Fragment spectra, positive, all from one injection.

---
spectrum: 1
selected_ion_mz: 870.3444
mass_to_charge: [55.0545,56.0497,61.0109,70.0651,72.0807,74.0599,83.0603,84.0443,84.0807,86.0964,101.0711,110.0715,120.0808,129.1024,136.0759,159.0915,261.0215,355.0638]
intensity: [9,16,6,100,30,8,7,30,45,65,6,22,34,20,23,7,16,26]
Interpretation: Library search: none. Formula: undetermined. Fragments with one fitting formula: 159.0915 C10H11N2+, 110.0715 C5H8N3+, 101.0711 C4H9N2O+, 86.0964 C5H12N+, 84.0807 C5H10N+, 84.0443 C4H6NO+, 83.0603 C4H7N2+, 74.0599 C3H8NO+, 72.0807 C4H10N+, 70.0651 C4H8N+, 56.0497 C3H6N+, 55.0545 C4H7+. Commonly read as 110.0715 (histidine immonium), 86.0964 (leucine or isoleucine immonium), 84.0807 (lysine or pipecolate immonium), though other structures fit. tR 331 s.

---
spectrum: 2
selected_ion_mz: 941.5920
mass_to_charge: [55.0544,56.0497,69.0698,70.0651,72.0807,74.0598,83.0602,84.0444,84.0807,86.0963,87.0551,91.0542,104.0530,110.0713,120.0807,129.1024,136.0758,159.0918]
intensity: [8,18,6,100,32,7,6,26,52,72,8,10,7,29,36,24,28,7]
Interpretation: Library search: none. Formula: undetermined. Fragments with one fitting formula: 159.0918 C10H11N2+, 110.0713 C5H8N3+, 91.0542 C7H7+, 87.0551 C3H7N2O+, 86.0963 C5H12N+, 84.0807 C5H10N+, 84.0444 C4H6NO+, 83.0602 C4H7N2+, 74.0598 C3H8NO+, 72.0807 C4H10N+, 70.0651 C4H8N+, 69.0698 C5H9+, 56.0497 C3H6N+, 55.0544 C4H7+. Commonly read as 110.0713 (histidine immonium), 86.0963 (leucine or isoleucine immonium), 84.0807 (lysine or pipecolate immonium), though other structures fit. tR 329 s.

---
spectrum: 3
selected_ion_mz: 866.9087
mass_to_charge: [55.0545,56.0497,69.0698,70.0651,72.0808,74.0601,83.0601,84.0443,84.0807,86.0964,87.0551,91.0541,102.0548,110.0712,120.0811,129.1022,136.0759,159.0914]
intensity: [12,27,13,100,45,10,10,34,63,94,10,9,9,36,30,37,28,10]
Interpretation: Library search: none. Formula: undetermined. Fragments with one fitting formula: 159.0914 C10H11N2+, 110.0712 C5H8N3+, 102.0548 C4H8NO2+, 91.0541 C7H7+, 87.0551 C3H7N2O+, 86.0964 C5H12N+, 84.0807 C5H10N+, 84.0443 C4H6NO+, 83.0601 C4H7N2+, 74.0601 C3H8NO+, 72.0808 C4H10N+, 70.0651 C4H8N+, 69.0698 C5H9+, 56.0497 C3H6N+, 55.0545 C4H7+. Commonly read as 110.0712 (histidine immonium), 86.0964 (leucine or isoleucine immonium), 84.0807 (lysine or pipecolate immonium), though other structures fit. tR 333 s.

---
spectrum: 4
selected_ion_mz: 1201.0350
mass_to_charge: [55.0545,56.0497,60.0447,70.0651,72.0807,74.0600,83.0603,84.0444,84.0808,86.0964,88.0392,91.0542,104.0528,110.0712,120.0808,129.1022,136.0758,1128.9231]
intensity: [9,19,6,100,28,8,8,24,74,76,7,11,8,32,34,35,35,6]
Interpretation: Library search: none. Formula: undetermined. Fragments with one fitting formula: 110.0712 C5H8N3+, 91.0542 C7H7+, 88.0392 C3H6NO2+, 86.0964 C5H12N+, 84.0808 C5H10N+, 84.0444 C4H6NO+, 83.0603 C4H7N2+, 74.0600 C3H8NO+, 72.0807 C4H10N+, 70.0651 C4H8N+, 60.0447 C2H6NO+, 56.0497 C3H6N+, 55.0545 C4H7+. Commonly read as 110.0712 (histidine immonium), 86.0964 (leucine or isoleucine immonium), 84.0808 (lysine or pipecolate immonium), though other structures fit. tR 329 s.

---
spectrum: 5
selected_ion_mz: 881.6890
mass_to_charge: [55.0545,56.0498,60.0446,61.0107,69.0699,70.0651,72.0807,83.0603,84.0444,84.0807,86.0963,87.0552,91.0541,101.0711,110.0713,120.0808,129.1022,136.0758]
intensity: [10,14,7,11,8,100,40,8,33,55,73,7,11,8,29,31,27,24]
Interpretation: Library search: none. Formula: undetermined. Fragments with one fitting formula: 110.0713 C5H8N3+, 101.0711 C4H9N2O+, 91.0541 C7H7+, 87.0552 C3H7N2O+, 86.0963 C5H12N+, 84.0807 C5H10N+, 84.0444 C4H6NO+, 83.0603 C4H7N2+, 72.0807 C4H10N+, 70.0651 C4H8N+, 69.0699 C5H9+, 60.0446 C2H6NO+, 56.0498 C3H6N+, 55.0545 C4H7+. Commonly read as 110.0713 (histidine immonium), 86.0963 (leucine or isoleucine immonium), 84.0807 (lysine or pipecolate immonium), though other structures fit. tR 329 s.

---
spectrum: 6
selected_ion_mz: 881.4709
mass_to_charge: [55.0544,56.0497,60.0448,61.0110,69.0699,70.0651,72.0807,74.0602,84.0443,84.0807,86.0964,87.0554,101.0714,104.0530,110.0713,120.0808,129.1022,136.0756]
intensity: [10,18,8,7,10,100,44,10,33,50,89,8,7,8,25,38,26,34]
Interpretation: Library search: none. Formula: undetermined. Fragments with one fitting formula: 110.0713 C5H8N3+, 101.0714 C4H9N2O+, 87.0554 C3H7N2O+, 86.0964 C5H12N+, 84.0807 C5H10N+, 84.0443 C4H6NO+, 74.0602 C3H8NO+, 72.0807 C4H10N+, 70.0651 C4H8N+, 69.0699 C5H9+, 60.0448 C2H6NO+, 56.0497 C3H6N+, 55.0544 C4H7+. Commonly read as 110.0713 (histidine immonium), 86.0964 (leucine or isoleucine immonium), 84.0807 (lysine or pipecolate immonium), though other structures fit. tR 328 s.

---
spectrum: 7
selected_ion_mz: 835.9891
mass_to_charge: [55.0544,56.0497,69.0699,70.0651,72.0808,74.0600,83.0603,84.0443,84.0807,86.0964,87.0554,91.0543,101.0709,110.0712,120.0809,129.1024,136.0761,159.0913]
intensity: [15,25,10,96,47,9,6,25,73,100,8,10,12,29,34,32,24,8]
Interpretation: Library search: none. Formula: undetermined. Fragments with one fitting formula: 159.0913 C10H11N2+, 110.0712 C5H8N3+, 101.0709 C4H9N2O+, 91.0543 C7H7+, 87.0554 C3H7N2O+, 86.0964 C5H12N+, 84.0807 C5H10N+, 84.0443 C4H6NO+, 83.0603 C4H7N2+, 74.0600 C3H8NO+, 72.0808 C4H10N+, 70.0651 C4H8N+, 69.0699 C5H9+, 56.0497 C3H6N+, 55.0544 C4H7+. Commonly read as 110.0712 (histidine immonium), 86.0964 (leucine or isoleucine immonium), 84.0807 (lysine or pipecolate immonium), though other structures fit. tR 331 s.

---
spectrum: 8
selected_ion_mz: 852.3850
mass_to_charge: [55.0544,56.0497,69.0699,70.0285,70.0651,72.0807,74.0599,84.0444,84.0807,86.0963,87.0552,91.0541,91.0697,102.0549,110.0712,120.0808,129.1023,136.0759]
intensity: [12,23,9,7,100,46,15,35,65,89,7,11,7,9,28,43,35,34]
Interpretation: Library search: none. Formula: undetermined. Fragments with one fitting formula: 110.0712 C5H8N3+, 102.0549 C4H8NO2+, 91.0541 C7H7+, 87.0552 C3H7N2O+, 86.0963 C5H12N+, 84.0807 C5H10N+, 84.0444 C4H6NO+, 74.0599 C3H8NO+, 72.0807 C4H10N+, 70.0651 C4H8N+, 70.0285 C3H4NO+, 69.0699 C5H9+, 56.0497 C3H6N+, 55.0544 C4H7+. Commonly read as 110.0712 (histidine immonium), 86.0963 (leucine or isoleucine immonium), 84.0807 (lysine or pipecolate immonium), though other structures fit. tR 328 s.

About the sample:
Source: Mus musculus
Instrument: Q Exactive
Run details: extract: 70% methanol; material: liver
Dataset: BAAT knockout mouse metabolome
Repository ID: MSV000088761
